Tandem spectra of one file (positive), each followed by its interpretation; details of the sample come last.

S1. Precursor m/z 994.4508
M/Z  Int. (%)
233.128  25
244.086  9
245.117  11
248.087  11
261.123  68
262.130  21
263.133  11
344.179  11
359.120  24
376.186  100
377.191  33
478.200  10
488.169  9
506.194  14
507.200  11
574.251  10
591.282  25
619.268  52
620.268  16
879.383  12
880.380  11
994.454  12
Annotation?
Best ion formula, uncertain: C47H64N9O15+. Estimated probability 0.61. It comes off at 373 s.
Fragment ions: 994.454 precursor; 261.123 C14H17N2O3+; 245.117 C15H17O3+; 244.086 C16H10N3+; 233.128 C11H15N5O+•

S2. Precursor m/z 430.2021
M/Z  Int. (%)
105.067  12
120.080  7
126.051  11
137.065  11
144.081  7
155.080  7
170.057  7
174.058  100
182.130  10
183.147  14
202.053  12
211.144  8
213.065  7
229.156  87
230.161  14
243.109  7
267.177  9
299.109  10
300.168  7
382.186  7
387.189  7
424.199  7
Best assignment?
Best ion formula, uncertain: C19H32N3O6S+. A better scan would help confirm this. Estimated probability 0.68. It comes off at 377 s.
Fragment ions: 299.109 C16H17N3OS+•; 267.177 C16H27OS+ (C3H5N3O5 lost); 211.144 C11H19N2O2+; 202.053 C8H12NO3S+; 174.058 C7H12NO2S+; 170.057 C6H8N3O3+; 144.081 C10H10N+; 120.080 C8H10N+; 105.067 C3H9N2O2+

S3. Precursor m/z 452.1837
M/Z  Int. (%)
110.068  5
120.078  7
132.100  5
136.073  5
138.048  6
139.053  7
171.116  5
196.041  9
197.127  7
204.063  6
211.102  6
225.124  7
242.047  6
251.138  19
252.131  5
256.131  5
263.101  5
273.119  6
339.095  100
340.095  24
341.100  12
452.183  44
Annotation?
Ion formula C19H31N3NaO6S+; adduct and structure open. A better scan would help confirm this. Much of the strong signal is not assigned to this ion. It comes off at 377 s.

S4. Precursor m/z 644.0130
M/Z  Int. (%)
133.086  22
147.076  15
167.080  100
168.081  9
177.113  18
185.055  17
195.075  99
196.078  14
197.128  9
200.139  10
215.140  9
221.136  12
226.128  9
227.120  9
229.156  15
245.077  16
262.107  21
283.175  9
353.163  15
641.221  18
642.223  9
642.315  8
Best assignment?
Fragments with one fitting formula: 147.076 C5H11N2O3+, 133.086 C6H13O3+. No formula scored well. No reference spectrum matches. It comes off at 379 s.

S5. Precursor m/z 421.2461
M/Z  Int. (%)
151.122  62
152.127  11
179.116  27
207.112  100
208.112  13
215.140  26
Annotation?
Ion C21H33N4O5+, likely [M+H]+ of C21H32N4O5; structure open. Likely class: Carboxylic acids and derivatives. Estimated probability 0.81. It comes off at 380 s.
Fragment ions: 215.140 C10H19N2O3+; 208.112 C15H14N+; 207.112 C11H15N2O2+; 151.122 C9H15N2+

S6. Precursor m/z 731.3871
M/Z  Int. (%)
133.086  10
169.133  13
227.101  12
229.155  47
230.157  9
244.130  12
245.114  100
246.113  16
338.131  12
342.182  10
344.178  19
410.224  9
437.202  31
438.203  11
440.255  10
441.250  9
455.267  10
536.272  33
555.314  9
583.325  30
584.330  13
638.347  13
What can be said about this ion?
Fragments with one fitting formula: 133.086 C6H13O3+. No formula scored well. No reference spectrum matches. It comes off at 382 s.

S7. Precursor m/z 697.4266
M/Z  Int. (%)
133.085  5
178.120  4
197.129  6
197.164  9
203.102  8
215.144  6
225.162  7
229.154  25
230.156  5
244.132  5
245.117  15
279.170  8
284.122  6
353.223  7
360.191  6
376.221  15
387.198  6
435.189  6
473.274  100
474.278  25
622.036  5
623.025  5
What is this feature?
Ion C37H57N6O7+, likely [M+H]+ of C37H56N6O7; structure open. A better scan would help confirm this. Estimated probability 0.83. It comes off at 383 s.
Fragment ions: 473.274 C20H37N6O7+; 435.189 C20H27N4O7+; 387.198 C15H27N6O6+; 360.191 C19H26N3O4+; 353.223 C22H29N2O2+; 284.122 C7H18N5O7+; 279.170 C15H23N2O3+; 245.117 C15H17O3+; 215.144 C15H19O+; 203.102 C8H15N2O4+; 197.129 C10H17N2O2+

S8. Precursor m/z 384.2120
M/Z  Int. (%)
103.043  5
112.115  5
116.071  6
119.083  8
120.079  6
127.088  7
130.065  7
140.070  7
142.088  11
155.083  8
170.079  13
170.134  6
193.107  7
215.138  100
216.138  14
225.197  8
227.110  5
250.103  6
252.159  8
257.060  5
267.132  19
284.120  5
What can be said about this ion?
Ion formula C18H30N3O6+; adduct and structure open. A better scan would help confirm this. It comes off at 385 s.

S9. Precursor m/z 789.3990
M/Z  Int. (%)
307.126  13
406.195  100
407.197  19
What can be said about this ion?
Best ion formula, uncertain: C36H58N6NaO12+. Estimated probability 0.51. It comes off at 386 s.

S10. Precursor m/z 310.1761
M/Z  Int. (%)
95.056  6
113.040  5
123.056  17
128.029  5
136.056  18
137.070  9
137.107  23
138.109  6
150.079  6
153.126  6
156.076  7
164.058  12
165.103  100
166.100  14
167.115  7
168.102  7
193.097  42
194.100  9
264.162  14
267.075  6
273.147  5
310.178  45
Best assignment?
Ion C15H24N3O4+, likely [M+H]+ of C15H23N3O4; structure open. Likely class: Carboxylic acids and derivatives. Estimated probability 0.82. It comes off at 388 s.
Fragment ions: 310.178 precursor; 193.097 C10H13N2O2+ (C5H11NO2 lost); 168.102 C9H14NO2+ (C6H10N2O2 lost); 165.103 C9H13N2O+ (C6H11NO3 lost); 164.058 C8H8N2O2+•; 156.076 C6H10N3O2+ (C9H14O2 lost); 137.107 C8H13N2+ (C7H11NO4 lost); 137.070 C7H9N2O+ (C8H15NO3 lost); 123.056 C6H7N2O+ (C9H17NO3 lost)

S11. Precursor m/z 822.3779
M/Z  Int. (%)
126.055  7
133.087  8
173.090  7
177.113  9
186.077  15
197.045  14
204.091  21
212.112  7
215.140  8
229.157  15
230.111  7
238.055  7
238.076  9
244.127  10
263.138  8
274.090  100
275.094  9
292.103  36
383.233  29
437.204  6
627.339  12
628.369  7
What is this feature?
Fragments with one fitting formula: 133.087 C6H13O3+, 126.055 C6H8NO2+. No formula scored well. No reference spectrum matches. It comes off at 391 s.

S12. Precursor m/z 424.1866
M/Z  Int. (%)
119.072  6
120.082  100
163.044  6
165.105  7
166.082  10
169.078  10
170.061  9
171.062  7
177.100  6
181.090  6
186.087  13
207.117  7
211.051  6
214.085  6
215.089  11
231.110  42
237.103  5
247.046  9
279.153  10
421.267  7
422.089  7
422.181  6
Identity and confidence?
Ion C23H26N3O5+, likely [M+H]+ of C23H25N3O5; structure open. It comes off at 392 s.

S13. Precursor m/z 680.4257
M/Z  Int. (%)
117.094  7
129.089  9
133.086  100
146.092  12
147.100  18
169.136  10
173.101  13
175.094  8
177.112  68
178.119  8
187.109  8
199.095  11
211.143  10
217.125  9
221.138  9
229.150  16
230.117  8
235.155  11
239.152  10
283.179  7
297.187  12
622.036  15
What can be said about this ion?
Fragments with one fitting formula: 146.092 C5H12N3O2+. No formula scored well. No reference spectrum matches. It comes off at 393 s.

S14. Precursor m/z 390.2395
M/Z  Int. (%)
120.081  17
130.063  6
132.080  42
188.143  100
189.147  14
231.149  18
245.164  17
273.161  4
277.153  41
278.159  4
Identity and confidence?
Best ion formula, uncertain: C21H32N3O4+. Estimated probability 0.78. It comes off at 395 s.
Fragment ions: 273.161 C16H21N2O2+ (C5H11NO2 lost); 231.149 C14H19N2O+ (C7H13NO3 lost); 188.143 C13H18N+; 132.080 C9H10N+; 120.081 C8H10N+

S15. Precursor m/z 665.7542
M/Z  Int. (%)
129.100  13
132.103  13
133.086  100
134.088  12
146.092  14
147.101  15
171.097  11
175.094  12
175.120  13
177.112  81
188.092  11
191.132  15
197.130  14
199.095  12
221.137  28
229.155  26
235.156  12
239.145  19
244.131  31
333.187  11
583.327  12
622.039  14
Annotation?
Fragments with one fitting formula: 146.092 C5H12N3O2+, 133.086 C6H13O3+. No formula scored well. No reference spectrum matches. It comes off at 396 s.

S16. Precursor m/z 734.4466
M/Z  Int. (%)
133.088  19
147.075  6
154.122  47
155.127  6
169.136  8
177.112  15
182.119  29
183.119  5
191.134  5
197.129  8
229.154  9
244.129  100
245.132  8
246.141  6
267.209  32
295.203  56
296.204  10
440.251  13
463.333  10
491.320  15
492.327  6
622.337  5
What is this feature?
Ion C36H60N7O9+, likely [M+H]+ of C36H59N7O9; structure open. Estimated probability 0.76. It comes off at 397 s.
Fragment ions: 463.333 C30H43N2O2+; 440.251 C20H34N5O6+; 295.203 C16H27N2O3+; 244.129 C10H18N3O4+; 229.154 C11H21N2O3+; 197.129 C10H17N2O2+; 154.122 C9H16NO+

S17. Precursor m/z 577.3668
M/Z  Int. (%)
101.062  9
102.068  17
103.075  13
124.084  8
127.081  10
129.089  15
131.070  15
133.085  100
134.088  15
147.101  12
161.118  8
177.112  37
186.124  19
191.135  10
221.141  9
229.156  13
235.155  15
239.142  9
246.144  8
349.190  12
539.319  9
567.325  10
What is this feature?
No formula scored well. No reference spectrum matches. It comes off at 398 s.

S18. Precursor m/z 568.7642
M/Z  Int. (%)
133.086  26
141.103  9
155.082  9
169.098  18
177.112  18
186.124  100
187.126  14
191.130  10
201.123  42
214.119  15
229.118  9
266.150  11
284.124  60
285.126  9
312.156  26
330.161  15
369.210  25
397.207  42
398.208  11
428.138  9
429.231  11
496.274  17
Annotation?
Fragments with one fitting formula: 155.082 C7H11N2O2+, 133.086 C6H13O3+. No formula scored well. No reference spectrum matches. It comes off at 398 s.

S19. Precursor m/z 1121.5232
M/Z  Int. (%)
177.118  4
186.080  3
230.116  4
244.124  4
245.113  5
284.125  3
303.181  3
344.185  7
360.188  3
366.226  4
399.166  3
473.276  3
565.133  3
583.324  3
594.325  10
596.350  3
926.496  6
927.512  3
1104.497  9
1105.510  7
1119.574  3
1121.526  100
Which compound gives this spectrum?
Neutral losses: NH3 to 1104.497. No formula scored well. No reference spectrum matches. It comes off at 398 s.

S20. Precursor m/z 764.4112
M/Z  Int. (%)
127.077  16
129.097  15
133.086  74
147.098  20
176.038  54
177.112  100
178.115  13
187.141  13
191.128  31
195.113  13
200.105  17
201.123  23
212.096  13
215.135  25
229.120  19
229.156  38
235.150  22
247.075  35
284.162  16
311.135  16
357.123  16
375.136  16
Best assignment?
Fragments with one fitting formula: 133.086 C6H13O3+. No formula scored well. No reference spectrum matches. It comes off at 399 s.

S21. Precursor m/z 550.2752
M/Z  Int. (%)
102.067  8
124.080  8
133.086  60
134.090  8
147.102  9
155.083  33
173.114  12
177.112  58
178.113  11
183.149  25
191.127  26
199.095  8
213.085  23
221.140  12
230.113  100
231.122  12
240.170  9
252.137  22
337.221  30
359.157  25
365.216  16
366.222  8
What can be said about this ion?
Fragments with one fitting formula: 147.102 C7H15O3+, 133.086 C6H13O3+. No formula scored well. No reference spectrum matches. It comes off at 399 s.

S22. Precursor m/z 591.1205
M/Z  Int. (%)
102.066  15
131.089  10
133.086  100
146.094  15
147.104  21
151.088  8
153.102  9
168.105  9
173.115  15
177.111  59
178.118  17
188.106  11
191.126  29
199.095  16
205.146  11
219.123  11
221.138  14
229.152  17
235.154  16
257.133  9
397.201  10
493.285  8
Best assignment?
Fragments with one fitting formula: 102.066 C3H8N3O+. No formula scored well. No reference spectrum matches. It comes off at 400 s.

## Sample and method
Organism: Staphylococcus aureus
MS platform: maXis
Study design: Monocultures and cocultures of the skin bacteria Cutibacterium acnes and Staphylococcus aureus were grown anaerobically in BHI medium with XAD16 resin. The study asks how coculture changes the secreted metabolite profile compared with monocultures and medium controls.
Run details: setting: anaerobic; extract: methanol-water (4:1); strain: JE2; method: C18 reversed phase, maXis Q-TOF, ESI positive; treatment: monoculture; medium: BHI with XAD16; material: culture XAD16 extract
Project: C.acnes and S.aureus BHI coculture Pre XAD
